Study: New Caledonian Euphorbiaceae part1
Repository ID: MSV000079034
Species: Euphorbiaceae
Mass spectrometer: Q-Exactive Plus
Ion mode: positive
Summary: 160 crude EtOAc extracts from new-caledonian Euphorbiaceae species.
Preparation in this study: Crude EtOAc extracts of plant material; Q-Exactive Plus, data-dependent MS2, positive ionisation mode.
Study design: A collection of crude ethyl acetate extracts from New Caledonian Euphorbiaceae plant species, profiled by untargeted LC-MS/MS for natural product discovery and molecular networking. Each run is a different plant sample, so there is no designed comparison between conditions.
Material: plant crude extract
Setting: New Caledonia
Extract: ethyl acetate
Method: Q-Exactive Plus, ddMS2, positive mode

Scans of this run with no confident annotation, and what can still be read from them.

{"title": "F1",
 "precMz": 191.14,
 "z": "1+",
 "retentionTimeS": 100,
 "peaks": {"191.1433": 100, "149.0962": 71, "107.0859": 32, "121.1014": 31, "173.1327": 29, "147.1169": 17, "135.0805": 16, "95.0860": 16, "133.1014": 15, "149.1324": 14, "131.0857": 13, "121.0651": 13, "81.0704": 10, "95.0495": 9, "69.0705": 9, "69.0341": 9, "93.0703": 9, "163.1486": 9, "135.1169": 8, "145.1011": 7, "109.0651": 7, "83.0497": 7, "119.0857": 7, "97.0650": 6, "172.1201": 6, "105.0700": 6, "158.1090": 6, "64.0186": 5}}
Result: Low-mass fragments fit 149.1324 C11H17+, 147.1169 C11H15+, 145.1011 C11H13+, 135.1169 C10H15+, 133.1014 C10H13+, 131.0857 C10H11+, 121.1014 C9H13+, 119.0857 C9H11+, 97.0650 C6H9O+, 95.0860 C7H11+, 83.0497 C5H7O+, 81.0704 C6H9+, 69.0341 C4H5O+. No confident formula. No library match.

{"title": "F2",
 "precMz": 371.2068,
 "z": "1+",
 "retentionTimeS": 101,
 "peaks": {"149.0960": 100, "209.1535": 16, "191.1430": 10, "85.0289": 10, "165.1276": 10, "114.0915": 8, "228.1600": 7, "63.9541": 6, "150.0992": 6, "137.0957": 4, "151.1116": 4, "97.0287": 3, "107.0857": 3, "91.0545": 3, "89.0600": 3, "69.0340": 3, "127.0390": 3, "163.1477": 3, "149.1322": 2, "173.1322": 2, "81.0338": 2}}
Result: Low-mass fragments fit 165.1276 C11H17O+, 149.0960 C10H13O+, 114.0915 C6H12NO+, 85.0289 C4H5O2+. No confident formula. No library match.

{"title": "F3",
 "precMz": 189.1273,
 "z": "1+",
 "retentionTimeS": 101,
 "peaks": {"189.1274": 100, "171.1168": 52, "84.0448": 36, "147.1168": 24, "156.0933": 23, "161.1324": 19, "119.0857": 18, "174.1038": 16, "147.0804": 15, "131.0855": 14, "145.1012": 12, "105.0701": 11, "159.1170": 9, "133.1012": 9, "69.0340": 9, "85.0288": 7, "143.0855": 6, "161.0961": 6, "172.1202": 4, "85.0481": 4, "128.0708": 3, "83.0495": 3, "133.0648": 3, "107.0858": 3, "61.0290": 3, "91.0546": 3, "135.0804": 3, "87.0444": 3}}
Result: Low-mass fragments fit 171.1168 C13H15+, 161.1324 C12H17+, 159.1170 C12H15+, 147.1168 C11H15+, 145.1012 C11H13+, 143.0855 C11H11+, 135.0804 C9H11O+, 133.1012 C10H13+, 131.0855 C10H11+, 119.0857 C9H11+, 107.0858 C8H11+, 105.0701 C8H9+, 91.0546 C7H7+, 83.0495 C5H7O+, 69.0340 C4H5O+. No confident formula. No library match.

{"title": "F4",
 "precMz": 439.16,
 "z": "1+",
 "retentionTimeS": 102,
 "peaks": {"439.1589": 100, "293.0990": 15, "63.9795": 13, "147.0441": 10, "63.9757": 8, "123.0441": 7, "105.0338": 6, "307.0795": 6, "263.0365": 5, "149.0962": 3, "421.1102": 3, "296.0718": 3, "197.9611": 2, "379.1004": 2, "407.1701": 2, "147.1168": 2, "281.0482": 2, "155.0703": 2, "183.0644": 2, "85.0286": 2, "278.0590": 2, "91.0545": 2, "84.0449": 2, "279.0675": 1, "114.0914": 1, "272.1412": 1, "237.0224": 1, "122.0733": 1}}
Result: Low-mass fragments fit 155.0703 C8H11O3+, 149.0962 C10H13O+, 147.1168 C11H15+, 123.0441 C7H7O2+, 114.0914 C6H12NO+, 91.0545 C7H7+, 85.0286 C4H5O2+, 84.0449 C4H6NO+. No confident formula. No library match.

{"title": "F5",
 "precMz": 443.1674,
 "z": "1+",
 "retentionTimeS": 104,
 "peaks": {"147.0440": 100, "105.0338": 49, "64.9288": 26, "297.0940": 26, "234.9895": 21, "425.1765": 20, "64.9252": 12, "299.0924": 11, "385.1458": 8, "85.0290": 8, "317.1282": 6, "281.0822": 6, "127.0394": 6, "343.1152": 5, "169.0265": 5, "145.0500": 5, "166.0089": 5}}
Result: Low-mass fragments fit 127.0394 C6H7O3+, 85.0290 C4H5O2+. No confident formula. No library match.

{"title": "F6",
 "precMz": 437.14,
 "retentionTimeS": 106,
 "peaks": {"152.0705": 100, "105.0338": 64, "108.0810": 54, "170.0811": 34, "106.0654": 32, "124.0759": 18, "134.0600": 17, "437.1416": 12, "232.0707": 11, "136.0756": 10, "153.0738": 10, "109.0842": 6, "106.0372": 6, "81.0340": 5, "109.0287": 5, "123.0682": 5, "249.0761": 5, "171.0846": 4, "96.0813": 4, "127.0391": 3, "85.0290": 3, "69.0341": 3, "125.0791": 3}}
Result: Low-mass fragments fit 170.0811 C8H12NO3+, 152.0705 C8H10NO2+, 136.0756 C8H10NO+, 124.0759 C7H10NO+, 109.0287 C6H5O2+, 108.0810 C7H10N+, 106.0654 C7H8N+, 81.0340 C5H5O+. No confident formula. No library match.

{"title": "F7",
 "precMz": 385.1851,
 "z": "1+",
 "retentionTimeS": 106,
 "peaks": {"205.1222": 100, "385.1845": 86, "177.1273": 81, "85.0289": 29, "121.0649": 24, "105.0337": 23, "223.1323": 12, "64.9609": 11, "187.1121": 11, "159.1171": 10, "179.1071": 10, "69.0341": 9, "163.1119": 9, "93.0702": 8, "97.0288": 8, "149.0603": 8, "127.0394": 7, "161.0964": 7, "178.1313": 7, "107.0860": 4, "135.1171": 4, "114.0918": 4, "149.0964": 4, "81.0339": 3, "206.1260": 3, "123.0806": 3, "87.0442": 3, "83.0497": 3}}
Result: Low-mass fragments fit 163.1119 C11H15O+, 159.1171 C12H15+, 127.0394 C6H7O3+, 121.0649 C8H9O+, 97.0288 C5H5O2+, 93.0702 C7H9+, 85.0289 C4H5O2+. No confident formula. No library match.

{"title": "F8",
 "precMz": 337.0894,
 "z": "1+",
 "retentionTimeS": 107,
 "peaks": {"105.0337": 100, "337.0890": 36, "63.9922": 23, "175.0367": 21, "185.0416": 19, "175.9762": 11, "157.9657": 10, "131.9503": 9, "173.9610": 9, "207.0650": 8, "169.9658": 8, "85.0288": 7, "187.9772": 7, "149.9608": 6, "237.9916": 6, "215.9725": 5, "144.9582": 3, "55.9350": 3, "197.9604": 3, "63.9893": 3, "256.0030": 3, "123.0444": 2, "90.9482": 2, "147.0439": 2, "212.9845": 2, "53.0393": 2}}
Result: Low-mass fragments fit 85.0288 C4H5O2+. No confident formula. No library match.

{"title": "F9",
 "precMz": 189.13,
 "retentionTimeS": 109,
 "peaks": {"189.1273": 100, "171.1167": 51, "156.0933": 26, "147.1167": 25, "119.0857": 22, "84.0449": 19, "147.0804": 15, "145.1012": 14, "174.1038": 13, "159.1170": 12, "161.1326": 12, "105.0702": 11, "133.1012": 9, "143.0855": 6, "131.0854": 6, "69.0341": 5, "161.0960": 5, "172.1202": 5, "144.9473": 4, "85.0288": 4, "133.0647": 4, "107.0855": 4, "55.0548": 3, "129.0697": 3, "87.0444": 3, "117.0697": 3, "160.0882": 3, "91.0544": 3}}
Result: Low-mass fragments fit 55.0548 C4H7+. No confident formula. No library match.

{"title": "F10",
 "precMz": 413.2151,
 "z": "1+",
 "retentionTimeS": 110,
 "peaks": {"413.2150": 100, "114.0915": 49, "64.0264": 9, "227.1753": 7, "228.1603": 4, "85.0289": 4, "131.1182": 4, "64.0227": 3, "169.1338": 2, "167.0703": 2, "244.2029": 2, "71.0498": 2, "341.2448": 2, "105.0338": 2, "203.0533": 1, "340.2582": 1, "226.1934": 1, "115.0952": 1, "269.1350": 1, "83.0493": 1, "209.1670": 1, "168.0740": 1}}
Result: Low-mass fragments fit 131.1182 C6H15N2O+, 114.0915 C6H12NO+, 85.0289 C4H5O2+. No confident formula. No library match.

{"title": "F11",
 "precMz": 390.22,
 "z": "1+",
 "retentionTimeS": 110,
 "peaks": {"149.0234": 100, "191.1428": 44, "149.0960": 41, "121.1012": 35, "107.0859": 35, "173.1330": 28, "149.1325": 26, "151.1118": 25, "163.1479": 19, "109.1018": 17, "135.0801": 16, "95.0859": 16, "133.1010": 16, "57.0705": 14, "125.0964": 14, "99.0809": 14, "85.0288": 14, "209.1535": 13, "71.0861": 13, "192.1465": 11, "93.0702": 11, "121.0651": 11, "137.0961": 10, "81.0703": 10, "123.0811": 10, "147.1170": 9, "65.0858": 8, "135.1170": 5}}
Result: C19H33O8+; most likely C19H32O8 as [M+H]+. No structure assigned. What was isolated is the M+1 isotope of that ion.

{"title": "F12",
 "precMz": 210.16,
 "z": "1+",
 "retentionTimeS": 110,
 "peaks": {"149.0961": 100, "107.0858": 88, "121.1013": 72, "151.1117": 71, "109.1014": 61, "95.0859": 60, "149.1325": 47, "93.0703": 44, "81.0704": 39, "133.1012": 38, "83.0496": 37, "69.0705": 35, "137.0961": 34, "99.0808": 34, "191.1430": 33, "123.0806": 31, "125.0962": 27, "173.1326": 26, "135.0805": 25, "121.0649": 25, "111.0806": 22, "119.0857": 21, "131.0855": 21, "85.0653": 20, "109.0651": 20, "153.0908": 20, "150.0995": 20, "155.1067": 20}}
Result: Low-mass fragments fit 155.1067 C9H15O2+, 151.1117 C10H15O+, 149.1325 C11H17+, 149.0961 C10H13O+, 137.0961 C9H13O+, 135.0805 C9H11O+, 133.1012 C10H13+, 125.0962 C8H13O+, 123.0806 C8H11O+, 121.1013 C9H13+, 121.0649 C8H9O+, 119.0857 C9H11+, 111.0806 C7H11O+, 109.1014 C8H13+, 109.0651 C7H9O+, 107.0858 C8H11+, 99.0808 C6H11O+, 95.0859 C7H11+, 93.0703 C7H9+, 85.0653 C5H9O+, 83.0496 C5H7O+, 81.0704 C6H9+, 69.0705 C5H9+. No confident formula. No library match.

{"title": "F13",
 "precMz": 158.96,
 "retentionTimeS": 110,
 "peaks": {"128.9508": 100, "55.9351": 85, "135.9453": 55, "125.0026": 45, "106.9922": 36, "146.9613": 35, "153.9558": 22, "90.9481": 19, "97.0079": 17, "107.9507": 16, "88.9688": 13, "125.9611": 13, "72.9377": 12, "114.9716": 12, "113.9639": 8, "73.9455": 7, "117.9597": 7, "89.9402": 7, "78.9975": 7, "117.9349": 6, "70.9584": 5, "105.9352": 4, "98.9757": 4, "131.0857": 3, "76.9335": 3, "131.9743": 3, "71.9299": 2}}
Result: Likely inorganic or metal-containing ion.

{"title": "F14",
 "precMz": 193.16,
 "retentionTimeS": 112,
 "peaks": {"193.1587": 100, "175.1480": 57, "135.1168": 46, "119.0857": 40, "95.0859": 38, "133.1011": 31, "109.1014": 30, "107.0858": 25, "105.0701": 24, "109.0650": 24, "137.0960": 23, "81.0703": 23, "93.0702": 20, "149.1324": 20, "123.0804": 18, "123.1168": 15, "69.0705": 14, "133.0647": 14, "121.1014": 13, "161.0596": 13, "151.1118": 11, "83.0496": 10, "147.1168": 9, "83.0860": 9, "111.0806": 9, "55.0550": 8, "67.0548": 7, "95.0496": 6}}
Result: Low-mass fragments fit 151.1118 C10H15O+, 149.1324 C11H17+, 147.1168 C11H15+, 137.0960 C9H13O+, 135.1168 C10H15+, 133.1011 C10H13+, 123.1168 C9H15+, 123.0804 C8H11O+, 121.1014 C9H13+, 119.0857 C9H11+, 111.0806 C7H11O+, 109.1014 C8H13+, 109.0650 C7H9O+, 107.0858 C8H11+, 105.0701 C8H9+, 95.0859 C7H11+, 95.0496 C6H7O+, 93.0702 C7H9+, 83.0860 C6H11+, 83.0496 C5H7O+, 81.0703 C6H9+, 69.0705 C5H9+, 67.0548 C5H7+. No confident formula. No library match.

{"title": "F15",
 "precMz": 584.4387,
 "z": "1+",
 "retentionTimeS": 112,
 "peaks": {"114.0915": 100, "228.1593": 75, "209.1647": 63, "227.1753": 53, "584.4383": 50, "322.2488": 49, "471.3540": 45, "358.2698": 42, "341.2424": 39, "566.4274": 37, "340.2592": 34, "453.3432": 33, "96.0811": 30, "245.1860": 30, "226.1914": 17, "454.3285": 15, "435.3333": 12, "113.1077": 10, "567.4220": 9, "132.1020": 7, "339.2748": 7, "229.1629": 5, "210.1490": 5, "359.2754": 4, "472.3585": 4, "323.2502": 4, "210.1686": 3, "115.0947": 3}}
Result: Low-mass fragments fit 132.1020 C6H14NO2+, 114.0915 C6H12NO+, 113.1077 C6H13N2+, 96.0811 C6H10N+. No confident formula. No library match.

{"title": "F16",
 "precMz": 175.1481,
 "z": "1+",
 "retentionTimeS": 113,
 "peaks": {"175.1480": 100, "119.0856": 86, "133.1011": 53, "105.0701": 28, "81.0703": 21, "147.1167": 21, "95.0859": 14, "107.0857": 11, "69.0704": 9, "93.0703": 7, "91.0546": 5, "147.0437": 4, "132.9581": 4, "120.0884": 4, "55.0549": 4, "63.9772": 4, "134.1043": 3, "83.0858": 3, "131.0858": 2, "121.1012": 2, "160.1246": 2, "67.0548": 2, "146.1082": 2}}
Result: Low-mass fragments fit 147.1167 C11H15+, 133.1011 C10H13+, 119.0856 C9H11+, 107.0857 C8H11+, 105.0701 C8H9+, 95.0859 C7H11+, 93.0703 C7H9+, 91.0546 C7H7+, 81.0703 C6H9+, 69.0704 C5H9+. No confident formula. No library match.

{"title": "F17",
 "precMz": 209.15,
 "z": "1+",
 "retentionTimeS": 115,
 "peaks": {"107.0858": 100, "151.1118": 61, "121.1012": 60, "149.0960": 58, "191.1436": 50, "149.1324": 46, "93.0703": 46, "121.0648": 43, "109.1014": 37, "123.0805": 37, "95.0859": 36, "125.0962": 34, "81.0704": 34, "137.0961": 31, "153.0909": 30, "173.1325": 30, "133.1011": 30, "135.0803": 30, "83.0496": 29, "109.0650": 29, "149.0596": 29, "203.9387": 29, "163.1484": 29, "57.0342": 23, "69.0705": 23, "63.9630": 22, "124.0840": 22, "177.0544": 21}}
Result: Low-mass fragments fit 69.0705 C5H9+. No confident formula. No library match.

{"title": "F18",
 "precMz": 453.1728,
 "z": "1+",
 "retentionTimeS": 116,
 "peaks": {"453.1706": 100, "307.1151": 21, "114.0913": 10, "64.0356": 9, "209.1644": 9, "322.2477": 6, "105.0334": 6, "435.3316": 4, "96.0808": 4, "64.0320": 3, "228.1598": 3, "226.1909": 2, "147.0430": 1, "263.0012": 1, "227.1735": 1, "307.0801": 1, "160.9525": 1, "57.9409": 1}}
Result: Low-mass fragments fit 114.0913 C6H12NO+, 96.0808 C6H10N+. No confident formula. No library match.

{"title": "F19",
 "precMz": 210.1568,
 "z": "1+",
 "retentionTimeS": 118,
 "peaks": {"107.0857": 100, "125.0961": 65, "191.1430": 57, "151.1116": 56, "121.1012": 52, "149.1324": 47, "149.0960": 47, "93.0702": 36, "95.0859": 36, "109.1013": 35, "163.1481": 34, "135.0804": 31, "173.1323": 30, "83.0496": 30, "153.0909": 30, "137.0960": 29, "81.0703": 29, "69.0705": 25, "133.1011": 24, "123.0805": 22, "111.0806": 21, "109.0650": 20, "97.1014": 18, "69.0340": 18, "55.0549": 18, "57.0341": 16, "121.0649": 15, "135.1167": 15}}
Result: Composition C13H21O2+; not identified further. What was isolated is the M+1 isotope of that ion.
